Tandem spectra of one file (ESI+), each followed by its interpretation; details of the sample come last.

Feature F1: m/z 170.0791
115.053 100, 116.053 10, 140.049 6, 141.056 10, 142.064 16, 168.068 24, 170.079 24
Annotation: Tentatively Norharman, c1ccc2c(c1)[nH]c1cnccc12 (C11H8N2, [M+H]+). Class: Indoles and derivatives. What was isolated is the M+1 isotope of that ion. Confidence 0.58. It comes off at 230 s.

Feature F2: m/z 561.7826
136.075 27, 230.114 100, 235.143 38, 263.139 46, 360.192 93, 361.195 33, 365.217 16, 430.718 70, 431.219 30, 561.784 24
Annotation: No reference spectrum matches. No confident formula. It comes off at 339 s.

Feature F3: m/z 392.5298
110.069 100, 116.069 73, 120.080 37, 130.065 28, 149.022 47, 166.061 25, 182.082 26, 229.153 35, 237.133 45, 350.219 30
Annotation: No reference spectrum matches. No confident formula. By mass alone: 120.080 C8H10N+, 116.069 C5H10NO2+. It comes off at 356 s.

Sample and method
Source: Photorhabdus
MS platform: impact
Preparation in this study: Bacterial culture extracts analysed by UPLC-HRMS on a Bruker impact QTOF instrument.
Project: Xenorhabdus Photorhabdus GoetheUni
